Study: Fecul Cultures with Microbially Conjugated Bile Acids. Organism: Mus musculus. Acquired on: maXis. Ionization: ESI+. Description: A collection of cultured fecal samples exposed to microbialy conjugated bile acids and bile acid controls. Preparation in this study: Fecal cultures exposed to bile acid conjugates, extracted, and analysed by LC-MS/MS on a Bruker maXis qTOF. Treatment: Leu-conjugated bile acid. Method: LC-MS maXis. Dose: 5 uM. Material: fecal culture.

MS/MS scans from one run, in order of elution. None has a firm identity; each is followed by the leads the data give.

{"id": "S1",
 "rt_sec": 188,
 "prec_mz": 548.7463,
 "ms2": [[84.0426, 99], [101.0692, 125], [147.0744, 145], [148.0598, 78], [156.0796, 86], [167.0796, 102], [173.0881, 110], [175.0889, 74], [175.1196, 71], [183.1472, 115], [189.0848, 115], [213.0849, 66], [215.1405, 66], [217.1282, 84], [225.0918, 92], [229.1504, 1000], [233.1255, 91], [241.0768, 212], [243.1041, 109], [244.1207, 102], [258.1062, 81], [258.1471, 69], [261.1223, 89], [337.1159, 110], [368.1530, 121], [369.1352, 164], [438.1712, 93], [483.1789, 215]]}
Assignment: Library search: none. No formula scored well. Low-mass fragments fit 156.0796 C11H10N+, 147.0744 C5H11N2O3+, 101.0692 C4H9N2O+.

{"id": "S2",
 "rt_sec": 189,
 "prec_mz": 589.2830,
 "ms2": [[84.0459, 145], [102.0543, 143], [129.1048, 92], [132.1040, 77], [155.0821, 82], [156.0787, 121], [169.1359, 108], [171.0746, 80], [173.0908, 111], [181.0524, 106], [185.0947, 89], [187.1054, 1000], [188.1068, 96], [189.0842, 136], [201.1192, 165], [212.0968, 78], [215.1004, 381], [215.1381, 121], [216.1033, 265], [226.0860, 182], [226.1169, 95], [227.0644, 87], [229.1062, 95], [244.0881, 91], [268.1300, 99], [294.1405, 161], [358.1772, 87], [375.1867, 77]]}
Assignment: C24H41N6O11+; most likely C24H40N6O11 as [M+H]+. No structure assigned. This scan alone may not settle the call. (p = 0.72).
Peak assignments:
102.0543: C4H8NO2+
156.0787: C11H10N+
171.0746: C7H11N2O3+
173.0908: C7H13N2O3+
185.0947: C13H13O+
187.1054: C8H15N2O3+
189.0842: C7H13N2O4+
215.1381: C10H19N2O3+
226.1169: C10H16N3O3+
268.1300: C17H18NO2+
358.1772: C12H28N3O9+
375.1867: C20H27N2O5+

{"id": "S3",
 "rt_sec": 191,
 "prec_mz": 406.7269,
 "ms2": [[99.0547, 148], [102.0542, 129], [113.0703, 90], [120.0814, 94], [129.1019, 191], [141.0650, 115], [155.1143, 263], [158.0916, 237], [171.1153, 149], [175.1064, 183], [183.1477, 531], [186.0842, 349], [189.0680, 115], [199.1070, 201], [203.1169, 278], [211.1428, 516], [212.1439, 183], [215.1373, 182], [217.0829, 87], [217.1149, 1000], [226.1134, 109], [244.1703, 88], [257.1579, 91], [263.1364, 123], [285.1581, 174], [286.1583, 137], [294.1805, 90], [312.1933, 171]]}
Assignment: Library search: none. No formula scored well. Low-mass fragments fit 171.1153 C13H15+, 129.1019 C6H13N2O+, 113.0703 C5H9N2O+, 102.0542 C4H8NO2+, 99.0547 C4H7N2O+.

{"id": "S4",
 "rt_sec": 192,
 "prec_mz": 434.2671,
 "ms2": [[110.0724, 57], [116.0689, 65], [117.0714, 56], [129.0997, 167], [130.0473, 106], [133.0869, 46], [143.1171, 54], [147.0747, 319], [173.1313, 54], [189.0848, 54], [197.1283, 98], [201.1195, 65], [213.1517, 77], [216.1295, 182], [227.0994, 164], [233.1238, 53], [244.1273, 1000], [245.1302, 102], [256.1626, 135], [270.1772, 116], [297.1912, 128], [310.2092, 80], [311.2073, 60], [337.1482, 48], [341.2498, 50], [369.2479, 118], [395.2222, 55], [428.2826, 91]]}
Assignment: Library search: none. No formula scored well. Low-mass fragments fit 173.1313 C13H17+, 147.0747 C5H11N2O3+, 143.1171 C7H15N2O+, 116.0689 C5H10NO2+.

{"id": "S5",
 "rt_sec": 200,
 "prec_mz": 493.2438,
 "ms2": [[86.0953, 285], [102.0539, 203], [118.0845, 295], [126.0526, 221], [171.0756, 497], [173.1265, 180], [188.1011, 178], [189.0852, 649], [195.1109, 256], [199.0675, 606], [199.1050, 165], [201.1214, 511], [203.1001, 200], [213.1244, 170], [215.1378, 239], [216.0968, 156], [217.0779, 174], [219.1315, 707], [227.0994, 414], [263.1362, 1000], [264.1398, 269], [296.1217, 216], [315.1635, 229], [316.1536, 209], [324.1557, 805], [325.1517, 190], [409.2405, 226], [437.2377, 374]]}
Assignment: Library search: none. No formula scored well. Low-mass fragments fit 118.0845 C5H12NO2+, 102.0539 C4H8NO2+, 86.0953 C5H12N+.

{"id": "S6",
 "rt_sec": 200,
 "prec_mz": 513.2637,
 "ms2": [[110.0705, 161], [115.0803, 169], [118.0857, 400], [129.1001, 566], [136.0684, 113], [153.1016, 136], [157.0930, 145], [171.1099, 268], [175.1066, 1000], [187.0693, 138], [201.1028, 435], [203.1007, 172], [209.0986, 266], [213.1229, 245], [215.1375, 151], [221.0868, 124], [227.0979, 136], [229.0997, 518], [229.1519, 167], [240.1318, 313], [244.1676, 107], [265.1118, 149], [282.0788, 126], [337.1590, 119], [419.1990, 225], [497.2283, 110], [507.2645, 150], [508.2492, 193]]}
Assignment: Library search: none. No formula scored well. Low-mass fragments fit 153.1016 C8H13N2O+, 118.0857 C5H12NO2+.

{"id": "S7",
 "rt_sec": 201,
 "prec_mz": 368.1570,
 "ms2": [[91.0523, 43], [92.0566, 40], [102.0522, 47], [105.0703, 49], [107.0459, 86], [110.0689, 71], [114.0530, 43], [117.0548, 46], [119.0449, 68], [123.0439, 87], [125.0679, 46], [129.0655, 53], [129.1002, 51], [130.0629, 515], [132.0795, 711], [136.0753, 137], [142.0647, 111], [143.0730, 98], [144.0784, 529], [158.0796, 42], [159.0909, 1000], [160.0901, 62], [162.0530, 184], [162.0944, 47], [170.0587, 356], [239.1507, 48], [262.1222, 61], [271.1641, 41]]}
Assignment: Likely Tryptophyltyrosine, NC(Cc1c[nH]c2ccccc12)C(=O)NC(Cc1ccc(O)cc1)C(=O)O or a close isomer (C20H21N3O4, [M+H]+). Class: Carboxylic acids and derivatives. (p = 0.74).
Structure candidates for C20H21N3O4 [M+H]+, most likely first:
Tryptophyltyrosine, NC(Cc1c[nH]c2ccccc12)C(=O)NC(Cc1ccc(O)cc1)C(=O)O 0.74
none of these 0.26
Peak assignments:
91.0523: C7H7+
114.0530: C5H8NO2+
119.0449: C3H7N2O3+
123.0439: C7H7O2+
129.0655: C5H9N2O2+
129.1002: C6H13N2O+
130.0629: C9H8N+
132.0795: C9H10N+
136.0753: C8H10NO+
142.0647: C10H8N+
144.0784: C10H10N+
158.0796: C7H12NO3+
159.0909: C10H11N2+
162.0530: C9H8NO2+
170.0587: C11H8NO+
239.1507: C16H19N2+

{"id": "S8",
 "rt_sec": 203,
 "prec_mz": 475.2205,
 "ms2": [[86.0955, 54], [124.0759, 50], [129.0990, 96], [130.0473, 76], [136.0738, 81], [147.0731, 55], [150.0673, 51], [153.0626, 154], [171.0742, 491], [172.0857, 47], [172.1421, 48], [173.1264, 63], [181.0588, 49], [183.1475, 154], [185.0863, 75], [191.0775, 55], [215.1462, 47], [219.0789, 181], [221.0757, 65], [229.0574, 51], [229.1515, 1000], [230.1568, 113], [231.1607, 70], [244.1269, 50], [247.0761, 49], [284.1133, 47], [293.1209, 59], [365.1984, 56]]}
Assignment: C20H35N4O7S+; most likely C20H34N4O7S as [M+H]+. No structure assigned. This scan alone may not settle the call. (p = 0.92).
Structure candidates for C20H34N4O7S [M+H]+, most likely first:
CCC(C)C(NC(=O)C1CCCN1C(=O)C(CCSC)NC(=O)C(N)CC(=O)O)C(=O)O (in silico) 0.08
CSCCC(NC(=O)C(N)CC(=O)O)C(=O)N1CCCC1C(=O)NC(CC(C)C)C(=O)O (in silico) 0.03
none of these 0.89
Peak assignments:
86.0955: C5H12N+
136.0738: C8H10NO+
150.0673: C4H12N3OS+
171.0742: C7H11N2O3+
172.0857: C10H10N3+
172.1421: C8H18N3O+
173.1264: C8H17N2O2+
181.0588: C8H9N2O3+
183.1475: C10H19N2O+
221.0757: C7H13N2O6+
229.1515: C11H21N2O3+
231.1607: C10H23N4S+
244.1269: C10H18N3O4+
247.0761: C14H15O2S+
284.1133: C10H22NO6S+
293.1209: C13H17N4O4+
